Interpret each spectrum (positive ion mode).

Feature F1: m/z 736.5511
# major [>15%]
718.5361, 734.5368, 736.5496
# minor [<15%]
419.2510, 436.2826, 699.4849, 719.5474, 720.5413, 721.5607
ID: Tentative composition C44H75NNaO6+. tR 600 s.

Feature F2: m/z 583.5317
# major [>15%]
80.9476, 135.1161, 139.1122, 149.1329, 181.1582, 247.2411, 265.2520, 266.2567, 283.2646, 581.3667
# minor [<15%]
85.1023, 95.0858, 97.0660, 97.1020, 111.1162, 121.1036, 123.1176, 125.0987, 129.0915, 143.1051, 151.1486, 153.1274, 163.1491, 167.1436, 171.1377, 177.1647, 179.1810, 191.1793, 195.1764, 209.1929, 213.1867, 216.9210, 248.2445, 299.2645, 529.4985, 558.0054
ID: Tentatively 12-(7-hydroxyoctadecanoyloxy)octadecanoic acid, CCCCCCCCCCCC(O)CCCCCC(=O)OC(CCCCCC)CCCCCCCCCCC(=O)O or a related isomer (C36H70O5, [M+H]+). tR 610 s.
Assigned peaks: 529.4985 C36H65O2+ (3 H2O lost); 283.2646 C18H35O2+; 265.2520 C18H33O+; 191.1793 C14H23+; 181.1582 C12H21O+; 177.1647 C13H21+; 171.1377 C10H19O2+; 167.1436 C11H19O+; 163.1491 C12H19+; 153.1274 C10H17O+; 151.1486 C11H19+; 149.1329 C11H17+; 139.1122 C9H15O+; 135.1161 C10H15+; 129.0915 C7H13O2+; 123.1176 C9H15+; 111.1162 C8H15+; 97.1020 C7H13+; 95.0858 C7H11+; 85.1023 C6H13+
Structure candidates for C36H70O5 [M+H]+, most likely first: 12-(12-hydroxyoctadecanoyloxy)octadecanoic acid, CCCCCCC(O)CCCCCCCCCCC(=O)OC(CCCCCC)CCCCCCCCCCC(=O)O (30%); 12-(7-hydroxyoctadecanoyloxy)octadecanoic acid, CCCCCCCCCCCC(O)CCCCCC(=O)OC(CCCCCC)CCCCCCCCCCC(=O)O (16%); 2-(12-hydroxyoctadecanoyloxy)octadecanoic acid, CCCCCCCCCCCCCCCCC(OC(=O)CCCCCCCCCCC(O)CCCCCC)C(=O)O (5%); 2-(18-hydroxyoctadecanoyloxy)octadecanoic acid, CCCCCCCCCCCCCCCCC(OC(=O)CCCCCCCCCCCCCCCCCO)C(=O)O (4%); not listed (45%)

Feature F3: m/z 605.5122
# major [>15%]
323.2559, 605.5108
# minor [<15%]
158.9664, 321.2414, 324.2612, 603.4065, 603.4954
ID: Likely formula C36H70O5 ([M+Na]+, ion C36H70NaO5+). Likely class: Fatty Acyls. This ion alone may not settle the call. tR 611 s.
Assigned peaks: 605.5108 C36H70NaO5+ (precursor); 323.2559 C18H36NaO3+; 321.2414 C18H34NaO3+

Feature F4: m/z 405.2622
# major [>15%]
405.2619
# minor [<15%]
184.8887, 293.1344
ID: Tentative composition C22H38NaO5+. This ion alone may not settle the call. tR 619 s.

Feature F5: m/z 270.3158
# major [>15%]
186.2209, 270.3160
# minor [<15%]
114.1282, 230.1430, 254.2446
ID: Composition C18H40N+; not identified further. A better scan would help confirm this. tR 625 s.

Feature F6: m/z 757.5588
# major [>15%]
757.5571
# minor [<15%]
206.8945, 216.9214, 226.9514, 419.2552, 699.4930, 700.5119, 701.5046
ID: Tentative composition C44H78NaO8+. This ion alone may not settle the call. tR 627 s.

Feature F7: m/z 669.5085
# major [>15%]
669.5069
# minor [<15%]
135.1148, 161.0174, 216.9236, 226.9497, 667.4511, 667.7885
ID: Likely inorganic or metal-containing ion. A better scan would help confirm this. tR 633 s.

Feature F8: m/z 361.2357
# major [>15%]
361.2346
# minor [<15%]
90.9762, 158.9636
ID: Tentative composition C20H34NaO4+. A better scan would help confirm this. tR 667 s.

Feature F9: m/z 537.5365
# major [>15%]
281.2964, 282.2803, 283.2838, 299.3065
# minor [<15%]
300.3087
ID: Tentatively N-[2-(hexadecanoylamino)ethyl]hexadecanamide, CCCCCCCCCCCCCCCC(=O)NCCNC(=O)CCCCCCCCCCCCCCC or a related isomer (C34H68N2O2, [M+H]+). Likely class: Fatty Acyls. tR 677 s.
Assigned peaks: 299.3065 C18H39N2O+; 282.2803 C18H36NO+; 281.2964 C18H37N2+
Structure candidates for C34H68N2O2 [M+H]+, most likely first: N-[2-(hexadecanoylamino)ethyl]hexadecanamide, CCCCCCCCCCCCCCCC(=O)NCCNC(=O)CCCCCCCCCCCCCCC (68%); not listed (32%)

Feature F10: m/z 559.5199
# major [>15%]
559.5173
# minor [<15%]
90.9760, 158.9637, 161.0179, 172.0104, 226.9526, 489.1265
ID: Likely inorganic or metal-containing ion. A better scan would help confirm this. tR 714 s.

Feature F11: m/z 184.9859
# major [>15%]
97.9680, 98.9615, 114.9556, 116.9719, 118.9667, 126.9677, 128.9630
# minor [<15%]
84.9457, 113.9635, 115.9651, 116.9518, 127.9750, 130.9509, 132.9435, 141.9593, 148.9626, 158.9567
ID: Likely inorganic or metal-containing ion. tR 733 s.

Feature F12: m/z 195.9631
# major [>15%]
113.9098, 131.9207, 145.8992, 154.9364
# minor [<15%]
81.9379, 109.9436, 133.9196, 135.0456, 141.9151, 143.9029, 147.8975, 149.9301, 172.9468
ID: Likely inorganic or metal-containing ion. tR 737 s.

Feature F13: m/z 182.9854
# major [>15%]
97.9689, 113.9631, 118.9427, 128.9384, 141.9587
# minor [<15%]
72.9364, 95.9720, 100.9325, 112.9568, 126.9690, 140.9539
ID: Likely inorganic or metal-containing ion. tR 740 s.

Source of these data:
Sample origin: Homo sapiens
Instrument: maXis
Preparation in this study: Feces extracted in 50% MeOH with sulfamethazine, diluted 10x, C18 reversed-phase UHPLC on a Bruker maXis Impact QTOF.
Treatment: with buffer
Method: C18 RP-UHPLC, Bruker maXis Impact
Clinical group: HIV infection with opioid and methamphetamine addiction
Extract: 50% methanol
Material: feces
Data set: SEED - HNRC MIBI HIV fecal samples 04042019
Keywords: CMI, SEED, HIV, fecal, Human
